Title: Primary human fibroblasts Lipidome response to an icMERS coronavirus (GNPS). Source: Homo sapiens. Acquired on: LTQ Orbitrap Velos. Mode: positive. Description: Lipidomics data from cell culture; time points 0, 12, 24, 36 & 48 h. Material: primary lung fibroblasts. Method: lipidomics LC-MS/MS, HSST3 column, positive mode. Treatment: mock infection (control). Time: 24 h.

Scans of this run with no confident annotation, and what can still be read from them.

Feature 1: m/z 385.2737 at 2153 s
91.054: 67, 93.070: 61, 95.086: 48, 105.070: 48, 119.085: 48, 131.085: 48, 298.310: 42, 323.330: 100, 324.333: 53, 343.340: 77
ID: Ion formula probably C25H37O3+. (p = 0.81).
Assigned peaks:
- 91.054 C7H7+
- 93.070 C7H9+
- 95.086 C7H11+
- 105.070 C8H9+
- 119.085 C9H11+
- 131.085 C10H11+

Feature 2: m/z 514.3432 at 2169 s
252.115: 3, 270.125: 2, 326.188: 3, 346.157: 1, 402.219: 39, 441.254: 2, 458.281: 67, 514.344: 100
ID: Precursor loses C4H8 to 458.281. Candidate ion formulas, none certain: C31H49NO3P+ 0.09. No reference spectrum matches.

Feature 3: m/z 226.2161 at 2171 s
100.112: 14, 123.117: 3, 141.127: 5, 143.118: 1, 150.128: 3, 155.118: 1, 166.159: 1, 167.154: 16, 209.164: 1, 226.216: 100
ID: Ion formula probably C14H28NO+. A better scan would help confirm this. (p = 0.69).
Assigned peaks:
- 100.112 C6H14N+
- 123.117 C9H15+
- 141.127 C9H17O+ loss of C5H11N
- 166.159 C11H20N+ loss of C3H8O
- 226.216 C14H28NO+ precursor

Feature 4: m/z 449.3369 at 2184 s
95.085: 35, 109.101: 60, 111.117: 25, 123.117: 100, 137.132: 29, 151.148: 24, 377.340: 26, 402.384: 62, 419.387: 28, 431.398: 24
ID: By mass alone: 137.132 C10H17+, 123.117 C9H15+, 111.117 C8H15+, 109.101 C8H13+, 95.085 C7H11+. No confident formula. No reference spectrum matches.

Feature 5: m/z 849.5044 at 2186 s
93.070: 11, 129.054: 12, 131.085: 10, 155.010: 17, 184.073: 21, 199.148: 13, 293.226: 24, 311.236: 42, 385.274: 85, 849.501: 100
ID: By mass alone: 131.085 C10H11+, 93.070 C7H9+. No confident formula. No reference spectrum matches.

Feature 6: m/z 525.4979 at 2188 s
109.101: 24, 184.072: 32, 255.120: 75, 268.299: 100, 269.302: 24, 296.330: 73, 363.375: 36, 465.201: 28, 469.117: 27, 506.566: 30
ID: By mass alone: 109.101 C8H13+. No confident formula. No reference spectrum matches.

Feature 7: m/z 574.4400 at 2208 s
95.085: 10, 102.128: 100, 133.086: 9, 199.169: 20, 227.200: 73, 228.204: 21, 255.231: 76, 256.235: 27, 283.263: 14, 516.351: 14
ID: By mass alone: 102.128 C6H16N+, 95.085 C7H11+. No confident formula. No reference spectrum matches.

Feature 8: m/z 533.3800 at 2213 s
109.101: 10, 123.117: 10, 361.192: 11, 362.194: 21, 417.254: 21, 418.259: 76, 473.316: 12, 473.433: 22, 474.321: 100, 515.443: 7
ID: By mass alone: 123.117 C9H15+, 109.101 C8H13+. No confident formula. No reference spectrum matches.

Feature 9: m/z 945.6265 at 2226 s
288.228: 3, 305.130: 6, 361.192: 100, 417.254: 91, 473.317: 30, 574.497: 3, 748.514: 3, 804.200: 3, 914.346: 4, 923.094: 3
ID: Ion formula probably C58H91O6P2+. Class: Benzene and substituted derivatives. (p = 0.65).
Structure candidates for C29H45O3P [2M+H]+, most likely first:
- bis(2,4-ditert-butylphenyl) methyl phosphite, COP(Oc1ccc(C(C)(C)C)cc1C(C)(C)C)Oc1ccc(C(C)(C)C)cc1C(C)(C)C 0.29
- CC(C)(C)c1ccc(OP(C)(=O)Oc2ccc(C(C)(C)C)cc2C(C)(C)C)c(C(C)(C)C)c1 0.11
- not listed 0.60

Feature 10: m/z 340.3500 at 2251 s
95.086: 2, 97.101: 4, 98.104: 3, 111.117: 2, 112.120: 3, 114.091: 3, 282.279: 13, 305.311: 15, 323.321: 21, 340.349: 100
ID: By mass alone: 111.117 C8H15+, 97.101 C7H13+, 95.086 C7H11+. No confident formula. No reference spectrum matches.

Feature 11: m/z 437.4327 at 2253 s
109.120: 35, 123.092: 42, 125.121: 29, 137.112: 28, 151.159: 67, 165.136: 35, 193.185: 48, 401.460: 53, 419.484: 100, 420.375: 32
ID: Ion formula C29H57O2+; adduct and structure open. A better scan would help confirm this. Much of the strong signal is not assigned to this ion.

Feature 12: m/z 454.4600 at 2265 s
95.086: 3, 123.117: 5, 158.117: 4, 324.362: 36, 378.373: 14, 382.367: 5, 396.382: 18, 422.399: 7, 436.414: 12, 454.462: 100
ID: Ion formula probably C29H60NO2+. (p = 0.83).
Assigned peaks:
- 95.086 C7H11+
- 123.117 C9H15+
- 158.117 C8H16NO2+
- 324.362 C22H46N+
- 382.367 C24H48NO2+ loss of C5H12
- 396.382 C25H50NO2+ loss of C4H10
- 454.462 C29H60NO2+ precursor

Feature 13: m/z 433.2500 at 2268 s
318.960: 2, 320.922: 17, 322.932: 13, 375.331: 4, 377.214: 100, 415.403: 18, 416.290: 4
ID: Ion formula probably C25H38O4P+. A better scan would help confirm this. Much of the strong signal is not assigned to this ion.

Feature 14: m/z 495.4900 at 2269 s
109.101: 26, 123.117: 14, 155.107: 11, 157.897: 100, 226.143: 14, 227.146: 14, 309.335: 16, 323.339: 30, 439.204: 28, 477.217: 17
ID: Ion formula C31H63N2O2+; adduct and structure open. A better scan would help confirm this.

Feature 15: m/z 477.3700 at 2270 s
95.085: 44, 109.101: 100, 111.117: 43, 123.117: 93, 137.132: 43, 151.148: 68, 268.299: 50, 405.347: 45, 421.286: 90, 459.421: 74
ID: By mass alone: 151.148 C11H19+, 137.132 C10H17+, 123.117 C9H15+, 111.117 C8H15+, 109.101 C8H13+, 95.085 C7H11+. No confident formula. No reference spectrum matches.

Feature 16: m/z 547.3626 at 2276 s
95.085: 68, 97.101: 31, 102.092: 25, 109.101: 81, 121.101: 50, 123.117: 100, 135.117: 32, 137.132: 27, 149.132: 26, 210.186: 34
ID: By mass alone: 149.132 C11H17+, 135.117 C10H15+, 123.117 C9H15+, 121.101 C9H13+, 109.101 C8H13+, 97.101 C7H13+, 95.085 C7H11+. No confident formula. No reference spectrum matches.

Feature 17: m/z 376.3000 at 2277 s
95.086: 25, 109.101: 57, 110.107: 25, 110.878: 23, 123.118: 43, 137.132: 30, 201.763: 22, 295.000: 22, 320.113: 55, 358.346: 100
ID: By mass alone: 123.118 C9H15+, 109.101 C8H13+, 95.086 C7H11+. No confident formula. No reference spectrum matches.

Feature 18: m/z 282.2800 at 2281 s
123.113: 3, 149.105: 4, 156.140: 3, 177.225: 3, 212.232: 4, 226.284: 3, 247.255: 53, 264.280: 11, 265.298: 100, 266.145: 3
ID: Ion formula C18H36NO+; adduct and structure open. A better scan would help confirm this. Much of the strong signal is not assigned to this ion.

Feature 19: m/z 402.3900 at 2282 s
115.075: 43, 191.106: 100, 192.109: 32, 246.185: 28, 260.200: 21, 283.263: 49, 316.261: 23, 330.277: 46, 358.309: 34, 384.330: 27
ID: No confident formula. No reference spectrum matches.

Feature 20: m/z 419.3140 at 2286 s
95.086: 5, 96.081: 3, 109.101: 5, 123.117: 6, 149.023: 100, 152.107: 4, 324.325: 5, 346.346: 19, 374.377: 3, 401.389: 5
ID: Likely formula C26H42O4 ([M+H]+, ion C26H43O4+). Class: Benzene and substituted derivatives. (p = 0.74).
Assigned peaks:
- 95.086 C7H11+
- 109.101 C8H13+
- 123.117 C9H15+
- 149.023 C8H5O3+

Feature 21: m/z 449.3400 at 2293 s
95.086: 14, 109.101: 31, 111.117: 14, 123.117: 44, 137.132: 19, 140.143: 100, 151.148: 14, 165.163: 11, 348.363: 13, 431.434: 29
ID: By mass alone: 151.148 C11H19+, 140.143 C9H18N+, 123.117 C9H15+, 111.117 C8H15+, 109.101 C8H13+, 95.086 C7H11+. No confident formula. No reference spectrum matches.

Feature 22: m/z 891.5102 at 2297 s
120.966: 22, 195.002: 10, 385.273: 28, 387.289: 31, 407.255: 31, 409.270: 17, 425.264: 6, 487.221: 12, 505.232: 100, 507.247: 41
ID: Likely formula C50H77O10P ([M+Na]+, ion C50H77NaO10P+). Class: Glycerophospholipids. (p = 0.80).
Assigned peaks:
- 195.002 C3H9NaO6P+

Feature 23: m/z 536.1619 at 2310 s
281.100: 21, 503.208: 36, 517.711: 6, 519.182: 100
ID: Reads as siloxane background ion. A better scan would help confirm this. (p = 0.93)

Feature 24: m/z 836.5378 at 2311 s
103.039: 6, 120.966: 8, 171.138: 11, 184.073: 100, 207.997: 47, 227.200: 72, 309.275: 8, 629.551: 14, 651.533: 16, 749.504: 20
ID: Tentatively the lipid PS 40:6 (C46H78NO10P, [M+H]+). (p = 0.67).
Assigned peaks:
- 103.039 C4H7O3+
- 171.138 C10H19O2+
- 184.073 C5H15NO4P+
- 227.200 C14H27O2+
- 629.551 C41H73O4+

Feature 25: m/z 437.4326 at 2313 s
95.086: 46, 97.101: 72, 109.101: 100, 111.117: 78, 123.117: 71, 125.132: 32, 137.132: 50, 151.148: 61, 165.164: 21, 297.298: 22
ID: Likely formula C29H56O2 ([M+H]+, ion C29H57O2+). (p = 0.86).
Assigned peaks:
- 95.086 C7H11+
- 97.101 C7H13+
- 109.101 C8H13+
- 111.117 C8H15+
- 123.117 C9H15+
- 125.132 C9H17+
- 137.132 C10H17+
- 151.148 C11H19+
- 165.164 C12H21+

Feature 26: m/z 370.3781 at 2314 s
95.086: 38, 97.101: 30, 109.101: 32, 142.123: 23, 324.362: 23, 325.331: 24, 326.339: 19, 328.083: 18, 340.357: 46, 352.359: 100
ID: Ion formula probably C22H48N3O+. A better scan would help confirm this.

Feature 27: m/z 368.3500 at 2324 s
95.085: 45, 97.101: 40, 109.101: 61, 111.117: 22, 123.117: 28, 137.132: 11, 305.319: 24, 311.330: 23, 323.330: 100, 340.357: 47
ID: Ion formula probably C23H46NO2+. (p = 0.59).
Assigned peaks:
- 95.085 C7H11+
- 97.101 C7H13+
- 109.101 C8H13+
- 111.117 C8H15+
- 123.117 C9H15+
- 137.132 C10H17+
- 305.319 C22H41+ loss of CH5NO2
- 311.330 C21H43O+ loss of C2H3NO
- 323.330 C22H43O+ loss of CH3NO
- 340.357 C22H46NO+ loss of CO

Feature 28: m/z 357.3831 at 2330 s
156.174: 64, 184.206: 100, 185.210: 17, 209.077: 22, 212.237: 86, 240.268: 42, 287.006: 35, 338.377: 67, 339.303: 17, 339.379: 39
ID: By mass alone: 156.174 C10H22N+. No confident formula. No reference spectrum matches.

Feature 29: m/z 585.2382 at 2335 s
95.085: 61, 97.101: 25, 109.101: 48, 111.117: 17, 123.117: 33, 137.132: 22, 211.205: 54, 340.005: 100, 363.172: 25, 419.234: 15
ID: By mass alone: 137.132 C10H17+, 123.117 C9H15+, 111.117 C8H15+, 109.101 C8H13+, 97.101 C7H13+, 95.085 C7H11+. No confident formula. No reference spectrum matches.

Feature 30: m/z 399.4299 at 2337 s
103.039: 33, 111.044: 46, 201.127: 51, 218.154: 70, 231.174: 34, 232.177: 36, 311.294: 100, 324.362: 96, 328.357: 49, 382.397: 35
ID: By mass alone: 103.039 C4H7O3+. No confident formula. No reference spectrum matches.

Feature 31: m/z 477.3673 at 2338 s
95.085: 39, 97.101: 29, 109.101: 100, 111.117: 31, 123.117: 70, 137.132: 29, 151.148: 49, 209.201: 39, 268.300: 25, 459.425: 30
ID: By mass alone: 151.148 C11H19+, 123.117 C9H15+, 111.117 C8H15+, 109.101 C8H13+, 97.101 C7H13+, 95.085 C7H11+. Candidate ion formulas, none certain: C28H49N2O4+ 0.31. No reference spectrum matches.

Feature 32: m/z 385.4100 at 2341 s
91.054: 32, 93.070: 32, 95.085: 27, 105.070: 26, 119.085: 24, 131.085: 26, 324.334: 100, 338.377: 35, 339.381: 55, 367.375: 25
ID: By mass alone: 131.085 C10H11+, 119.085 C9H11+, 95.085 C7H11+, 93.070 C7H9+, 91.054 C7H7+. No confident formula. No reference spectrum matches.

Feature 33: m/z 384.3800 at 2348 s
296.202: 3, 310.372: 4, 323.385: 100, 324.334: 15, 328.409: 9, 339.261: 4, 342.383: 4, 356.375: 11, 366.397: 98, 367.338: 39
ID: Ion formula probably C24H50NO2+. A better scan would help confirm this.

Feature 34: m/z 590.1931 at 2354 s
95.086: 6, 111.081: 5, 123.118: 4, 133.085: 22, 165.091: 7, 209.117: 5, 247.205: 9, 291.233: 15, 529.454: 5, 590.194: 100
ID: By mass alone: 123.118 C9H15+, 95.086 C7H11+. Candidate ion formulas, none certain: C21H36NO18+ 0.24. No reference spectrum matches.
